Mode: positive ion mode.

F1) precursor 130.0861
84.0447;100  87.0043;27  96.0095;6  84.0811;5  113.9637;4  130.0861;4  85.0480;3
Likely formula C6H11NO2 ([M+H]+, ion C6H12NO2+). (p = 0.82) The spectrum may be mixed. Eluted at 551 s. CE 30.
Fragment ions: 130.0861: C6H12NO2+ precursor | 84.0811: C5H10N+ (loss of CH2O2) | 84.0447: C4H6NO+ (loss of C2H6O)

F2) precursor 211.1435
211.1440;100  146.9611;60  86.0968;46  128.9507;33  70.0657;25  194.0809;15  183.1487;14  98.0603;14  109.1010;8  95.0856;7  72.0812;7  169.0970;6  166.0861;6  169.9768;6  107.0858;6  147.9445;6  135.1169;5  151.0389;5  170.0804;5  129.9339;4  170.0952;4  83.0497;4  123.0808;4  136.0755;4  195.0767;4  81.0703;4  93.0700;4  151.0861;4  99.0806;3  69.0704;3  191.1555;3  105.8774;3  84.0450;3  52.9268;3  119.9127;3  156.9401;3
Ion formula probably C11H19N2O2+. Likely class: Carboxylic acids and derivatives. (p = 0.83) The spectrum may be mixed. Eluted at 552 s. CE 30.
Fragment ions: 211.1440: C11H19N2O2+ precursor | 183.1487: C10H19N2O+ (loss of CO) | 169.0970: C8H13N2O2+ (loss of C3H6) | 166.0861: C9H12NO2+ (loss of C2H7N) | 151.0861: C8H11N2O+ (loss of C3H8O) | 136.0755: C8H10NO+ (loss of C3H9NO) | 135.1169: C10H15+ (loss of CH4N2O2) | 123.0808: C8H11O+ (loss of C3H8N2O) | 109.1010: C8H13+ | 107.0858: C8H11+ | 99.0806: C6H11O+ | 98.0603: C5H8NO+ | 95.0856: C7H11+ | 93.0700: C7H9+ | 86.0968: C5H12N+ | 84.0450: C4H6NO+ | 83.0497: C5H7O+ | 81.0703: C6H9+ | 72.0812: C4H10N+ | 70.0657: C4H8N+ | 69.0704: C5H9+

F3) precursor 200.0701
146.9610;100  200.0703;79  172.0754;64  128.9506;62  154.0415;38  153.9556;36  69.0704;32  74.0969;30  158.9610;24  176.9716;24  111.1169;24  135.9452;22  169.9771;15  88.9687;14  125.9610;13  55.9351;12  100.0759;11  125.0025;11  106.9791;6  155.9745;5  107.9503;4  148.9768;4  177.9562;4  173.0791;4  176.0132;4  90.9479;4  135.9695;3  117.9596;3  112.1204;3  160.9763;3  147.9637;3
Ion formula probably C12H10NO2+. This spectrum alone may not be enough to confirm it. Some main peaks are unassigned, so the spectrum may be mixed. The spectrum may be mixed. Eluted at 552 s. CE 30.

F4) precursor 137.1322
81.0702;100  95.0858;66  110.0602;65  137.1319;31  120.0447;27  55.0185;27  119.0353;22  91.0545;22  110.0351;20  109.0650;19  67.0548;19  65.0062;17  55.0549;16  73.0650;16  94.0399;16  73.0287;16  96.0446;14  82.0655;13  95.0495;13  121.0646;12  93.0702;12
The ion is C10H17+. The spectrum may be mixed. Eluted at 552 s. CE 30.

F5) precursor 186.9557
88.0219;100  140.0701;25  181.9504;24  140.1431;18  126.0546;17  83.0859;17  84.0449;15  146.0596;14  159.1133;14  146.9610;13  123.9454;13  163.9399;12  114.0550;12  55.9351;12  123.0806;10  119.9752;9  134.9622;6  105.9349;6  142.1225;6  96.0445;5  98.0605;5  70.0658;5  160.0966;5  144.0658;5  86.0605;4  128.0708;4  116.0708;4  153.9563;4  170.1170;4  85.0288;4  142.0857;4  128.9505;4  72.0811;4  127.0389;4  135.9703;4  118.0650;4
Probably not a sample metabolite as such: iron adduct ion, FeC4H5NO4+. (p = 0.93) The spectrum may be mixed. Eluted at 552 s. CE 30.

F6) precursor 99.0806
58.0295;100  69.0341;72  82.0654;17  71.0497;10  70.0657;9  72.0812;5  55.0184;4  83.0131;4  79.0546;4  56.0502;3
Ion formula probably C6H11O+. The spectrum may be mixed. Eluted at 552 s. CE 30.

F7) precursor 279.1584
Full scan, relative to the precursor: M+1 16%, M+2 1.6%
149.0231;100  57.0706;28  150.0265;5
Tentatively Dibutyl phthalate, CCCCOC(=O)c1ccccc1C(=O)OCCCC or a related isomer (C16H22O4, [M+H]+). Likely class: Benzene and substituted derivatives. (p = 0.55). Eluted at 553 s. CE 30.
Ranked candidates for C16H22O4 [M+H]+: Dibutyl phthalate, CCCCOC(=O)c1ccccc1C(=O)OCCCC 0.55 | Diisobutyl phthalate, CC(C)COC(=O)c1ccccc1C(=O)OCC(C)C 0.11 | other 0.34
Fragment ions: 149.0231: C8H5O3+ | 57.0706: C4H9+

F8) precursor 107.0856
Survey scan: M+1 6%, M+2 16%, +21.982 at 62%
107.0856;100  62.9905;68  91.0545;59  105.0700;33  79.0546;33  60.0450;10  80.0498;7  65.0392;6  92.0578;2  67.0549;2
The ion is C8H11+. Eluted at 553 s. CE 30.

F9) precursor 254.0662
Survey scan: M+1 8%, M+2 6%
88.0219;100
Likely formula C12H15NOS2 ([M+H]+, ion C12H16NOS2+). (p = 0.85). Eluted at 553 s. CE 30.
Ranked candidates for C12H15NOS2 [M+H]+: Cc1ccc(C(=O)CSC(=S)N(C)C)cc1 (in silico) 0.15 | other 0.85
Fragment ions: 88.0219: C3H6NS+

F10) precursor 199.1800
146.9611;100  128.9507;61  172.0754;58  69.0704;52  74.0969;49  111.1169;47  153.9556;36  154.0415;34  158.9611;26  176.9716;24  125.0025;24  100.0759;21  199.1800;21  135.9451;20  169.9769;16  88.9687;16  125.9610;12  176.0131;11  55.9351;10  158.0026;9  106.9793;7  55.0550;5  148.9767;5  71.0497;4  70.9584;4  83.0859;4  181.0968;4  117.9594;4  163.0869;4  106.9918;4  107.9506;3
Ion formula probably C11H23N2O+. A better scan would help confirm this. Some main peaks are unassigned, so the spectrum may be mixed. The spectrum may be mixed. Eluted at 553 s. CE 30.

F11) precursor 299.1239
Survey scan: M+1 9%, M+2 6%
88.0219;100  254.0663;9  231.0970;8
Ranked ion formulas (unconfirmed): C14H23N2OS2+ (67% of fragment height). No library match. Eluted at 553 s. CE 30.

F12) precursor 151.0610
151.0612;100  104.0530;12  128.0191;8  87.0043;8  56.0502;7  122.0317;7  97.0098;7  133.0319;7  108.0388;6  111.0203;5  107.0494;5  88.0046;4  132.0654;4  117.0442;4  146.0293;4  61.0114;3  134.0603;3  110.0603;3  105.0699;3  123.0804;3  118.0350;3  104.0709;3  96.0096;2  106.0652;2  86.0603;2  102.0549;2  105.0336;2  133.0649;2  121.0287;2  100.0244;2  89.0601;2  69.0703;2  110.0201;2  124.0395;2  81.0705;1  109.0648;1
Ion formula probably C6H7N4O+. This spectrum alone may not be enough to confirm it. The spectrum may be mixed. Eluted at 554 s. CE 30.

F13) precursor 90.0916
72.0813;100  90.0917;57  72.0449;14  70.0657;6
Likely Dimethylethanolamine, CN(C)CCO (C4H11NO, [M+H]+). Likely class: Organonitrogen compounds. (p = 0.77) The spectrum may be mixed. Eluted at 554 s. CE 30.
Ranked candidates for C4H11NO [M+H]+: Dimethylethanolamine, CN(C)CCO 0.77 | other 0.23
Fragment ions: 90.0917: C4H12NO+ precursor | 72.0813: C4H10N+ (loss of H2O)

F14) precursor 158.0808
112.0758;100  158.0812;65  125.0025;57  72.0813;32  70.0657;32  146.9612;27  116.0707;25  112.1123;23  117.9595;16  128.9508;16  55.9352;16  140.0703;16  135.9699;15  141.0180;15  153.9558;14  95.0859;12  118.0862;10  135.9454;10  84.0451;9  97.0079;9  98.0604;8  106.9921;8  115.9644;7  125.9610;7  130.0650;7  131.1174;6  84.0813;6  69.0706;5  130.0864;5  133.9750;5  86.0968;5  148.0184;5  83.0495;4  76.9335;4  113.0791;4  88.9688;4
Likely N-acetylproline, CC(=O)N1CCCC1C(=O)O (C7H11NO3, [M+H]+). (p = 0.73) The spectrum may be mixed. Eluted at 554 s. CE 30.
Ranked candidates for C7H11NO3 [M+H]+: N-acetylproline, CC(=O)N1CCCC1C(=O)O 0.73 | other 0.27
Fragment ions: 158.0812: C7H12NO3+ precursor | 140.0703: C7H10NO2+ (loss of H2O) | 130.0864: C6H12NO2+ (loss of CO) | 116.0707: C5H10NO2+ (loss of C2H2O) | 112.0758: C6H10NO+ (loss of CH2O2) | 98.0604: C5H8NO+ (loss of C2H4O2) | 86.0968: C5H12N+ (loss of C2O3) | 84.0813: C5H10N+ (loss of C2H2O3) | 84.0451: C4H6NO+ (loss of C3H6O2) | 83.0495: C5H7O+ (loss of C2H5NO2) | 72.0813: C4H10N+ (loss of C3H2O3) | 70.0657: C4H8N+ pyrrolinium (proline/pyrrolidine immonium) | 69.0706: C5H9+ (loss of C2H3NO3)

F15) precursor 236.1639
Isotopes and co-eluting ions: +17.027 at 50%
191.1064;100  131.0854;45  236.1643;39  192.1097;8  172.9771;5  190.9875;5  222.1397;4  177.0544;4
Precursor loses C2H7N to 191.1064. Ranked ion formulas (unconfirmed): C14H22NO2+ (61% of fragment height). If right, neutral C14H21NO2, [M+H]+. If C14H22NO2+: peaks explained: 191.1064 C12H15O2+, 131.0854 C10H11+. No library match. Eluted at 554 s. CE 30.

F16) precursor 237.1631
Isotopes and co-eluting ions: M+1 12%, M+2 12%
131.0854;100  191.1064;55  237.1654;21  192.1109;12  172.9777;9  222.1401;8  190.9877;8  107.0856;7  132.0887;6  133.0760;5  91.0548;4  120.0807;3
Ion formula probably C18H21+. This spectrum alone may not be enough to confirm it. (p = 0.83). Eluted at 555 s. CE 30.
Ranked candidates: 1,1-bis(3,5-dimethylphenyl)ethanol, Cc1cc(C)cc(C(C)(O)c2cc(C)cc(C)c2)c1 as [M+H-H2O]+ 0.06 | 4-[1-(3,4-dimethylphenyl)ethenyl]-1,2-dimethylbenzene, C=C(c1ccc(C)c(C)c1)c1ccc(C)c(C)c1 as [M+H]+ 0.04 | 1-[1-(3,5-dimethylphenyl)ethenyl]-3,5-dimethylbenzene, C=C(c1cc(C)cc(C)c1)c1cc(C)cc(C)c1 as [M+H]+ 0.03 | other 0.87
Fragment ions: 237.1654: C18H21+ precursor | 131.0854: C10H11+ | 107.0856: C8H11+ | 91.0548: C7H7+

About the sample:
Sample origin: Mus musculus
Mass spectrometer: Thermo Q Exactive Orbitrap
Material: kidney
Treatment: unilateral ischemia-reperfusion (UIR)
Time: day 21 after surgery
Method: positive mode
Strain: C57BL/6
Sample metadata: chromatography: Reversed phase; ACQUITY UPLC® HSS T3 column
Project: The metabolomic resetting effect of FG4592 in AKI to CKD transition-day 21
